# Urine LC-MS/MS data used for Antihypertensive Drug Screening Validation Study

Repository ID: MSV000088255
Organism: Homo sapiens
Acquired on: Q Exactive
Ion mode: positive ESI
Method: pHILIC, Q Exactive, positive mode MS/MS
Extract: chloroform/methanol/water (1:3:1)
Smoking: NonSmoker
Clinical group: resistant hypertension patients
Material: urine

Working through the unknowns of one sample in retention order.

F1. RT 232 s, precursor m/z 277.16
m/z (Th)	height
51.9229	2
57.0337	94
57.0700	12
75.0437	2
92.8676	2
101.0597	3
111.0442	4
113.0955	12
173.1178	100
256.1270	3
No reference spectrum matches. Formula: undetermined. Small ions: 173.1178 C9H17O3+, 57.0700 C4H9+, 57.0337 C3H5O+.

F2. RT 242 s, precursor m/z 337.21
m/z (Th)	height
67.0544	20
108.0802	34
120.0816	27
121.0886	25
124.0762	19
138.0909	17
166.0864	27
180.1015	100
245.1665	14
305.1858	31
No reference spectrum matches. Formula: undetermined. Small ions: 124.0762 C7H10NO+, 67.0544 C5H7+.

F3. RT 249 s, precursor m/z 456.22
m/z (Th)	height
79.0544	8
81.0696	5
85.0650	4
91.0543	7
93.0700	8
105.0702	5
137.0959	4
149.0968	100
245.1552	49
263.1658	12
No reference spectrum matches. Formula: undetermined. Small ions: 93.0700 C7H9+, 91.0543 C7H7+, 79.0544 C6H7+.

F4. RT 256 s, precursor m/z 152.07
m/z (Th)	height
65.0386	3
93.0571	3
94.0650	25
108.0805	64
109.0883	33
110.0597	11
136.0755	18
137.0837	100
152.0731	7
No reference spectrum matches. Formula: undetermined. Small ions: 136.0755 C8H10NO+, 110.0597 C6H8NO+, 108.0805 C7H10N+, 94.0650 C6H8N+. Possible markers: 136.0755 (tyrosine immonium).

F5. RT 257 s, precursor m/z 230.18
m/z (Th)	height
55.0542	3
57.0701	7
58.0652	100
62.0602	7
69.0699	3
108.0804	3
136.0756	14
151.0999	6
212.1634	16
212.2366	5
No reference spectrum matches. Formula: undetermined.

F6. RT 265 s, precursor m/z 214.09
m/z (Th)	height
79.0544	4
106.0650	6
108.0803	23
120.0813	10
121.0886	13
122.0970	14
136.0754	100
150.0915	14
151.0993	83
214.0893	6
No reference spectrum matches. Formula: undetermined. Small ions: 150.0915 C9H12NO+, 136.0754 C8H10NO+, 120.0813 C8H10N+, 108.0803 C7H10N+, 106.0650 C7H8N+. Possible markers: 136.0754 (tyrosine immonium).

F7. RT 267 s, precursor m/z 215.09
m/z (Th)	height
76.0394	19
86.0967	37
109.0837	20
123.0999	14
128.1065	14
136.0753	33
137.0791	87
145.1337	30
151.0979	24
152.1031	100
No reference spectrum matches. Formula: undetermined. Small ions: 151.0979 C7H11N4+, 136.0753 C8H10NO+, 76.0394 C2H6NO2+. Possible markers: 136.0753 (tyrosine immonium).

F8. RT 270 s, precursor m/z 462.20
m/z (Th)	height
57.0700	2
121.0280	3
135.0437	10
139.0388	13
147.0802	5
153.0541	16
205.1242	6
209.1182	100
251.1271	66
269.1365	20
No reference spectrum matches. Formula: undetermined. Small ions: 139.0388 C7H7O3+.

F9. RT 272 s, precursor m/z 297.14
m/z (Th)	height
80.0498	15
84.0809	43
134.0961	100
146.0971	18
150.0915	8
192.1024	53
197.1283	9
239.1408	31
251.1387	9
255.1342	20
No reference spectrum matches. Formula: undetermined. Small ions: 150.0915 C9H12NO+, 134.0961 C9H12N+, 84.0809 C5H10N+, 80.0498 C5H6N+. Possible markers: 84.0809 (lysine or pipecolate immonium).

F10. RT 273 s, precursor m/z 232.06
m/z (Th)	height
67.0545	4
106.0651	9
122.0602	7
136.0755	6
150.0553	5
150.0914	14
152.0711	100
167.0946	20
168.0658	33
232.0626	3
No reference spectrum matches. Formula: undetermined. Small ions: 168.0658 C8H10NO3+, 152.0711 C8H10NO2+, 122.0602 C7H8NO+, 106.0651 C7H8N+.

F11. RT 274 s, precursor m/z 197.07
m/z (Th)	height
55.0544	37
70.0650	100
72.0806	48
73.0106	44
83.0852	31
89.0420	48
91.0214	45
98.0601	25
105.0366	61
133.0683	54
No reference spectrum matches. Formula: undetermined. Small ions: 72.0806 C4H10N+, 70.0650 C4H8N+, 55.0544 C4H7+. Possible markers: 70.0650 (proline immonium).

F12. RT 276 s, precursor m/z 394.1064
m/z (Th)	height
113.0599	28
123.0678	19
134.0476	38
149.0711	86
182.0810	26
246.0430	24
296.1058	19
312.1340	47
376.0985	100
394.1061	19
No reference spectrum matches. Formula: undetermined. Small ions: 113.0599 C6H9O2+.

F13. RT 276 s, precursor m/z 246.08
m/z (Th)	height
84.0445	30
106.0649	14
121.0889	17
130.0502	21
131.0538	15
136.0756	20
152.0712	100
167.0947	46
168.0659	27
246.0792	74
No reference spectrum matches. Formula: undetermined. Small ions: 168.0659 C8H10NO3+, 152.0712 C8H10NO2+, 136.0756 C8H10NO+, 130.0502 C5H8NO3+, 106.0649 C7H8N+, 84.0445 C4H6NO+. Possible markers: 136.0756 (tyrosine immonium), 84.0445 (glutamate or glutamine fragment).

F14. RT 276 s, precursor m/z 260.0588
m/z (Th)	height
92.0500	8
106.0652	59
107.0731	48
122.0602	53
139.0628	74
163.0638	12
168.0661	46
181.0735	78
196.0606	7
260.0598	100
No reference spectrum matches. Formula: undetermined. Small ions: 168.0661 C8H10NO3+, 122.0602 C7H8NO+, 106.0652 C7H8N+, 92.0500 C6H6N+.

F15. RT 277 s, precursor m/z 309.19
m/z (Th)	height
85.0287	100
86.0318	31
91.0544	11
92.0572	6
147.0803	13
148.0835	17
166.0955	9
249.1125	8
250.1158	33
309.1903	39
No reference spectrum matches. Formula: undetermined. Small ions: 91.0544 C7H7+, 85.0287 C4H5O2+.

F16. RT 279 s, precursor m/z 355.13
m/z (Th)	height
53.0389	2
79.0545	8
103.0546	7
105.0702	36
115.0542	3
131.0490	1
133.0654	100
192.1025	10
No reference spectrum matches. Formula: undetermined. Small ions: 105.0702 C8H9+, 103.0546 C8H7+, 79.0545 C6H7+.

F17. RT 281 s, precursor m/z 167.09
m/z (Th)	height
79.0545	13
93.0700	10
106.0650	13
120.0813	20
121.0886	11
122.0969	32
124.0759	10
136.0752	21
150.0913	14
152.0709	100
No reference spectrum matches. Formula: undetermined. Small ions: 93.0700 C7H9+, 79.0545 C6H7+.

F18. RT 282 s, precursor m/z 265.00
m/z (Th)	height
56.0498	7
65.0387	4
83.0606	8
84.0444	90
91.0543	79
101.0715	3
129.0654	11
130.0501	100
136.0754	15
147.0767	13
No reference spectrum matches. Formula: undetermined. Small ions: 56.0498 C3H6N+.

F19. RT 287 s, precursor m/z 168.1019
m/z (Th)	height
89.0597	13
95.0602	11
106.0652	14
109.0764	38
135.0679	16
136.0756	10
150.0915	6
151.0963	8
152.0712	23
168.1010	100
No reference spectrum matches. Formula: undetermined. Small ions: 150.0915 C9H12NO+, 136.0756 C8H10NO+, 109.0764 C6H9N2+, 106.0652 C7H8N+, 95.0602 C5H7N2+, 89.0597 C4H9O2+. Possible markers: 136.0756 (tyrosine immonium), 89.0597 (polyethylene glycol unit).

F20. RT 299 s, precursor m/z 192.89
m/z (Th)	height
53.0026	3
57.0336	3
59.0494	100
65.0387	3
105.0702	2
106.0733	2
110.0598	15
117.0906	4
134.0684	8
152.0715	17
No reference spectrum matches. Formula: undetermined.

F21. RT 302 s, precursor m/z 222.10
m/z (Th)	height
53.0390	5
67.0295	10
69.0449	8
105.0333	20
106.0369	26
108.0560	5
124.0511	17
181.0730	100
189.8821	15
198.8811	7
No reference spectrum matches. Formula: undetermined. Small ions: 108.0560 C5H6N3+, 69.0449 C3H5N2+, 67.0295 C3H3N2+, 53.0390 C4H5+.

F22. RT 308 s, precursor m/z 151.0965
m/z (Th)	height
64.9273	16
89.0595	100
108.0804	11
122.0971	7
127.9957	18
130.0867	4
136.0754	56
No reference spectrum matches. Formula: undetermined. Small ions: 108.0804 C7H10N+, 89.0595 C4H9O2+. Possible markers: 89.0595 (polyethylene glycol unit).

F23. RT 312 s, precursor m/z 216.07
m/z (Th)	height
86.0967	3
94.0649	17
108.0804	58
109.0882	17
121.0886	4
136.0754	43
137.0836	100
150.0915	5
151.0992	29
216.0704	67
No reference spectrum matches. Formula: undetermined. Small ions: 150.0915 C9H12NO+, 136.0754 C8H10NO+, 108.0804 C7H10N+, 94.0649 C6H8N+. Possible markers: 136.0754 (tyrosine immonium).

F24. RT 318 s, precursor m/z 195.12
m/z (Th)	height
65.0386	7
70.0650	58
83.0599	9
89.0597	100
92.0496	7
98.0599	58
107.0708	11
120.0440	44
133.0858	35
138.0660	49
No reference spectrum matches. Formula: undetermined. Small ions: 98.0599 C5H8NO+, 83.0599 C4H7N2+, 70.0650 C4H8N+, 65.0386 C5H5+. Possible markers: 70.0650 (proline immonium).

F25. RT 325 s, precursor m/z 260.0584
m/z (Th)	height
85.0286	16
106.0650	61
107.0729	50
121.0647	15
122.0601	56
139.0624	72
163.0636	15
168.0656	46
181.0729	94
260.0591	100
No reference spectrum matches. Formula: undetermined. Small ions: 168.0656 C8H10NO3+, 122.0601 C7H8NO+, 121.0647 C8H9O+, 106.0650 C7H8N+, 85.0286 C4H5O2+.

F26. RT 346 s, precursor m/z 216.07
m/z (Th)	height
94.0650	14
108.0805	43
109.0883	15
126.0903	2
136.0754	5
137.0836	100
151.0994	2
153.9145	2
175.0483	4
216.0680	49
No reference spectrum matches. Formula: undetermined. Small ions: 108.0805 C7H10N+, 94.0650 C6H8N+.

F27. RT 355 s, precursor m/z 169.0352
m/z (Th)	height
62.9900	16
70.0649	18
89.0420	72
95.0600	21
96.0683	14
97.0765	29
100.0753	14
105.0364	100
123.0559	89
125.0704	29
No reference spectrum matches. Formula: undetermined.

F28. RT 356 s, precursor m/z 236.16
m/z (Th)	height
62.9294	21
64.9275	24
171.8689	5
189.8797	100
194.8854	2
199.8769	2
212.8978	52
Reads as inorganic or metal-containing ion. Confidence 0.80.

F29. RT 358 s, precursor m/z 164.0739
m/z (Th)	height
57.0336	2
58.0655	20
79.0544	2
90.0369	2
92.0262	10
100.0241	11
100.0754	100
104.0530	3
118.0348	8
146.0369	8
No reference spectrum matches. Formula: undetermined. Small ions: 100.0754 C5H10NO+, 58.0655 C3H8N+.

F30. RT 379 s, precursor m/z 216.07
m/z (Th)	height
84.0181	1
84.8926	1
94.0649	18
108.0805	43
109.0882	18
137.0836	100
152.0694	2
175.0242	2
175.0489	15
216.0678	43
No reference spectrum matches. Formula: undetermined. Small ions: 108.0805 C7H10N+, 94.0649 C6H8N+.
